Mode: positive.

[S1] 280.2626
79.0547:104[C6H7+] 81.0704:939[C6H9+] 83.0860:524[C6H11+] 85.1016:102[C6H13+] 91.0546:103[C7H7+] 93.0703:205[C7H9+] 95.0859:999[C7H11+] 96.0892:111 97.0652:114[C6H9O+] 97.1015:447[C7H13+] 100.0760:103[C5H10NO+] 105.0701:138[C8H9+] 107.0857:188[C8H11+] 109.1014:627[C8H13+] 111.0805:104[C7H11O+] 111.1170:162[C8H15+] 114.0915:115[C6H12NO+] 119.0856:174[C9H11+] 121.1012:249[C9H13+] 123.1169:302[C9H15+] 133.1011:275 135.1168:207[C10H15+] 137.1323:173[C10H17+] 147.1167:215[C11H15+] 149.1323:168[C11H17+] 151.1479:128[C11H19+] 161.1323:189 163.1480:137[C12H19+] 165.1635:117[C12H21+] 175.1478:142 179.1789:96[C13H23+] 245.2260:491[C18H29+ loss of H2O + NH3] 246.2294:108 263.2365:581[C18H31O+ loss of NH3] 264.2399:136 280.2628:410[C18H34NO+ (precursor)]
Probably FA 18:2 amide, C18H33NO, as [M+H]+. Retention time: 5.5 min.

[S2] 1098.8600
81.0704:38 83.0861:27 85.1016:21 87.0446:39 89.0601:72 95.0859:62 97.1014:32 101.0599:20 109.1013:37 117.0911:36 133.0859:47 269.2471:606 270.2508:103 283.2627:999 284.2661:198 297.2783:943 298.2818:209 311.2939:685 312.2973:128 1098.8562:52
Small ions: 95.0859 C7H11+, 89.0601 C4H9O2+. No confident formula. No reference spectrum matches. Retention time: 6.2 min.

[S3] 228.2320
81.0705:8[C6H9+] 83.0859:9[C6H11+] 85.1016:8[C6H13+] 88.0761:109[C4H10NO+] 89.0794:6 95.0858:8[C7H11+] 97.1016:6[C7H13+] 100.0761:7[C5H10NO+] 102.0916:69[C5H12NO+] 109.1013:7[C8H13+] 116.1072:21[C6H14NO+] 116.1435:6[C7H18N+] 121.0649:5 130.1227:8[C7H16NO+ loss of C7H14] 144.1386:5[C8H18NO+ loss of C6H12] 228.2319:999[C14H30NO+ (precursor)]
[M+H]+ of C14H29NO; probably Tetradecanamide, CCCCCCCCCCCCCC(N)=O or a near isomer. Likely class: Fatty Acyls. Retention time: 5.4 min.
Candidates for C14H29NO [M+H]+, with the chance of each: Tetradecanamide, CCCCCCCCCCCCCC(N)=O: 0.88; other: 0.12

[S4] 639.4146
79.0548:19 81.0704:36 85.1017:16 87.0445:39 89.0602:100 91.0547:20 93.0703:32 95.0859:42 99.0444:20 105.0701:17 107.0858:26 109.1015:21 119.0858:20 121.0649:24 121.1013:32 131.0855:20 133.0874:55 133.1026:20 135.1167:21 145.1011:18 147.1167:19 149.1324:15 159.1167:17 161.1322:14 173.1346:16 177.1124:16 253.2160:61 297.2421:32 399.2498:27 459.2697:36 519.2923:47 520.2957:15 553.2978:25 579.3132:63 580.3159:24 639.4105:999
Small ions: 161.1322 C12H17+, 159.1167 C12H15+, 149.1324 C11H17+, 147.1167 C11H15+, 145.1011 C11H13+, 135.1167 C10H15+, 131.0855 C10H11+, 121.1013 C9H13+, 121.0649 C8H9O+, 119.0858 C9H11+, 109.1015 C8H13+, 107.0858 C8H11+, 105.0701 C8H9+, 99.0444 C5H7O2+, 95.0859 C7H11+, 93.0703 C7H9+, 91.0547 C7H7+, 89.0602 C4H9O2+, 87.0445 C4H7O2+, 85.1017 C6H13+, 81.0704 C6H9+, 79.0548 C6H7+. No confident formula. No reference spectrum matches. Retention time: 5.4 min.

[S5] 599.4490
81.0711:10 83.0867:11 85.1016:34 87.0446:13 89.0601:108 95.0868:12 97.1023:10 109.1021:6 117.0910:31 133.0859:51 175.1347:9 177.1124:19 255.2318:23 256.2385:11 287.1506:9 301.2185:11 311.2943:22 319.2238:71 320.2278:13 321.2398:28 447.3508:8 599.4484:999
Small ions: 109.1021 C8H13+, 89.0601 C4H9O2+, 87.0446 C4H7O2+, 85.1016 C6H13+. No confident formula. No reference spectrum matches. Retention time: 6.3 min.

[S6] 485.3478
81.0704:92[C6H9+] 83.0860:55[C6H11+] 85.1017:246[C6H13+] 87.0445:130[C4H7O2+] 89.0602:999 90.0634:46 91.0546:58[C7H7+] 93.0703:117[C7H9+] 95.0859:97[C7H11+] 97.1015:67[C7H13+] 105.0703:34 107.0858:56[C8H11+] 109.1014:69[C8H13+] 119.0857:50[C9H11+] 121.0649:574[C8H9O+] 121.1011:54[C9H13+] 122.0681:45 123.1168:37 133.0859:615 134.0891:45 135.0804:51[C9H11O+] 135.1167:49[C10H15+] 147.0803:118[C10H11O+] 147.1166:38 149.0959:73[C10H13O+] 149.1323:38 163.1116:42[C11H15O+] 165.0909:341[C10H13O2+] 177.1121:150 209.1168:113[C12H17O3+] 247.2053:167[C17H27O+] 248.2086:35 291.2311:210[C19H31O2+] 292.2346:49 359.2058:118[C18H31O7+] 447.3469:35
[M+H]+ of C27H48O7; a weak lead is CCCCCCCCCc1ccc(OCCOCCOCCOCCOCCOCCO)cc1 or something close to it. Likely class: Benzene and substituted derivatives. Retention time: 5.4 min.
Candidates for C27H48O7 [M+H]+, with the chance of each: CCCCCCCCCc1ccc(OCCOCCOCCOCCOCCOCCO)cc1: 0.12; CCCCCCC(C)(C)c1ccc(OCCOCCOCCOCCOCCOCCO)cc1: 0.12; other: 0.76

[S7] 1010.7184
81.0704:24 83.0860:27 85.1016:149[C6H13+] 87.0445:232[C4H7O2+] 89.0601:999[C4H9O2+] 90.0634:42 91.0546:22 95.0859:21 97.1015:37 111.1170:25 113.0598:21 117.0911:127[C6H13O2+] 131.0703:57[C6H11O3+] 133.0859:547 134.0891:31 161.1171:28 175.0965:35 177.1119:170[C8H17O4+] 221.1380:31 271.2626:39 311.2940:97[C20H39O2+] 312.2973:67 315.2889:22 447.3462:21
Ion C49H104NO19+, likely [M+NH4]+ of C49H100O19; structure open. Likely class: Organooxygen compounds. Retention time: 5.5 min.
Candidates for C49H100O19 [M+NH4]+, with the chance of each: CCCCCCCCCCOCC(C)OCC(C)OCC(C)OCCOCCOCCOCCOCCOCCOCCOCCOCCOCCOCCOCCOCCOCCOCCO (in silico): 0.16; CCCCCCCCCCCCCOCCOCCOCCOCCOCCOCCOCCOCCOCCOCCOCCOCCOCCOCCOCCOCCOCCOCCO: 0.04; CC(C)CCCCCCCCCCOCCOCCOCCOCCOCCOCCOCCOCCOCCOCCOCCOCCOCCOCCOCCOCCOCCOCCO: 0.03; other: 0.77

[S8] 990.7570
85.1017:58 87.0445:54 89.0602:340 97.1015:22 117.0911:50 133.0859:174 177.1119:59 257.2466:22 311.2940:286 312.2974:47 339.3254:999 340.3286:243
Small ions: 89.0602 C4H9O2+, 87.0445 C4H7O2+, 85.1017 C6H13+. No confident formula. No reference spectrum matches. Retention time: 6.2 min.

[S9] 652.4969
89.0601:116 133.0858:72 177.1119:23 283.2626:999[C18H35O2+] 284.2657:30 297.2781:97[C19H37O2+] 309.2781:533[C20H37O2+] 310.2815:128 311.2909:22
Ion formula probably C34H70NO10+. This scan alone may not settle the call. Retention time: 5.8 min.
Candidates for C34H66O10 [M+NH4]+, with the chance of each: CCCCCCCCC=CCCCCCCCC(=O)OCCOCCOCCOCCOCCOCCOCCOCCO: 0.36; other: 0.64

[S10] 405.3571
81.0704:57[C6H9+] 83.0868:40 85.1017:187[C6H13+] 87.0454:100 89.0602:999 90.0644:57 95.0869:44 97.1016:61[C7H13+] 98.9846:113 103.0395:61[C4H7O3+] 103.0756:69[C5H11O2+] 107.0706:101[C4H11O3+] 109.1025:28 133.0859:398 149.1341:27 151.0965:65[C6H15O4+] 177.1123:72 195.1225:263[C8H19O5+] 283.2627:419 284.2661:86 405.3578:62[C23H49O5+ (precursor)]
[M+H]+ of C23H48O5; a weak lead is 2-[2-[2-(2-pentadecoxyethoxy)ethoxy]ethoxy]ethanol, CCCCCCCCCCCCCCCOCCOCCOCCOCCO or something close to it. Likely class: Organooxygen compounds. Retention time: 5.9 min.
Candidates for C23H48O5 [M+H]+, with the chance of each: 2-[2-[2-(2-pentadecoxyethoxy)ethoxy]ethoxy]ethanol, CCCCCCCCCCCCCCCOCCOCCOCCOCCO: 0.66; other: 0.34

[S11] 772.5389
85.1016:41[C6H13+] 87.0445:62[C4H7O2+] 89.0601:189[C4H9O2+] 103.0393:199[C4H7O3+] 117.0911:26 133.0858:130 147.0650:21 177.1119:40 283.2626:999[C18H35O2+] 284.2660:218
[M+NH4]+ of C38H74O14; probably CCCCCCCCCCCCCCCC(=O)OCCOCCOCCOCCOCCOCCOCCOCCOCCOCCOCC(=O)O or a near isomer. Likely class: Carboxylic acids and derivatives. Retention time: 5.7 min.
Candidates for C38H74O14 [M+NH4]+, with the chance of each: CCCCCCCCCCCCCCCC(=O)OCCOCCOCCOCCOCCOCCOCCOCCOCCOCCOCC(=O)O: 0.71; other: 0.29

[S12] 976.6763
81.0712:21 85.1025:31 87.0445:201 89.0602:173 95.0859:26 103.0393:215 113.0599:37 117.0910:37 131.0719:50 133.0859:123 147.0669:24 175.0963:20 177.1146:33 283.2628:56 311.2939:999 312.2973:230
Small ions: 103.0393 C4H7O3+, 89.0602 C4H9O2+, 87.0445 C4H7O2+. No confident formula. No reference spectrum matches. Retention time: 5.9 min.

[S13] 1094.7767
87.0445:61[C4H7O2+] 89.0601:245[C4H9O2+] 117.0911:31 133.0859:163 177.1119:43[C8H17O4+] 311.2939:999[C20H39O2+] 312.2972:219
Ion C54H112NO20+, likely [M+NH4]+ of C54H108O20; structure open. Retention time: 5.9 min.
Candidates for C54H108O20 [M+NH4]+, with the chance of each: CCCCCCCCCCCCCCCCCC(=O)OCCOCCOCCOCCOCCOCCOCCOCCOCCOCCOCCOCCOCCOCCOCCOCCOCCOCCO (in silico): 0.22; other: 0.78

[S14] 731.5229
81.0711:23 83.0864:8 85.1024:24 87.0445:41[C4H7O2+] 89.0601:130 93.0710:7 95.0865:9 97.1023:9 98.9845:237 101.0601:54[C5H9O2+] 115.0764:16[C6H11O2+] 117.0711:16 117.0913:43[C6H13O2+] 133.0860:60 169.1241:16 175.1348:16 177.1144:27 233.1753:6 255.2312:46[C16H31O2+] 256.2383:9 279.2357:17 283.2634:62[C18H35O2+] 291.1623:9 297.2832:6 309.2778:43 310.2866:9 311.2932:86 312.3006:8 419.2275:6 607.1571:5 731.5267:999[C38H76NaO11+ (precursor)]
Ion formula probably C38H76NaO11+. This ion alone may not settle the call. Retention time: 6.3 min.

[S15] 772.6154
81.0705:41[C6H9+] 83.0869:45 85.1017:80[C6H13+] 87.0445:187[C4H7O2+] 89.0602:650[C4H9O2+] 90.0645:39 95.0859:43[C7H11+] 97.1015:53[C7H13+] 98.9857:36 99.0809:34 101.0601:156[C5H9O2+] 109.1025:21 111.1183:26 115.0755:89[C6H11O2+] 117.0912:207[C6H13O2+] 131.0703:55[C6H11O3+] 133.0859:390 134.0893:39 157.1243:26 159.0674:30 175.1326:65[C9H19O3+] 177.1122:116[C8H17O4+] 221.1409:24 233.1745:51[C12H25O4+] 283.2680:33 297.2807:39 311.2943:49[C20H39O2+] 312.2974:32 339.2673:26 339.2862:33 339.3253:774[C22H43O2+] 340.3287:999 341.3322:278 342.3423:27 447.3448:37 772.6149:33[C40H86NO12+ (precursor)]
Ion formula probably C40H86NO12+. This scan alone may not settle the call. Retention time: 6.2 min.

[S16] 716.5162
81.0704:47[C6H9+] 83.0860:51[C6H11+] 85.1016:239[C6H13+] 87.0445:213[C4H7O2+] 89.0601:999[C4H9O2+] 90.0634:46 95.0859:47[C7H11+] 97.1015:57[C7H13+] 98.9845:28 99.1172:29 103.0392:390[C4H7O3+] 103.0756:39 109.1013:30 111.1170:42[C8H15+] 117.0547:27 117.0911:145[C6H13O2+] 121.1012:27 131.0703:70[C6H11O3+] 133.0858:545 134.0892:41 137.0457:33 147.0650:49[C6H11O4+] 161.1168:25 175.0965:43[C8H15O4+] 177.1119:197[C8H17O4+] 191.0910:24 205.1068:71[C9H17O5+] 221.1377:41[C10H21O5+] 235.1168:26 255.2314:133[C16H31O2+] 256.2348:55 257.2465:35 271.2625:40[C17H35O2+] 311.2946:24 447.3459:39 716.5149:110[C35H74NO13+ (precursor)]
Ion C35H74NO13+, likely [M+NH4]+ of C35H70O13; structure open. Retention time: 5.6 min.
Candidates for C35H70O13 [M+NH4]+, with the chance of each: CCCCCCCCCCCCCOCCOCCOCCOCCOCCOCCOCCOCCOCCOCCOCC(=O)O: 0.49; other: 0.51

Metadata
Source: Homo sapiens
Mass spectrometer: Q Exactive
Preparation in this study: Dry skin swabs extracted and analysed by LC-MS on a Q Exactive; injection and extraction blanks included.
Clinical group: post rupture
Time: 18 days since placement
Material: skin swab, left hip (dry swab)
Data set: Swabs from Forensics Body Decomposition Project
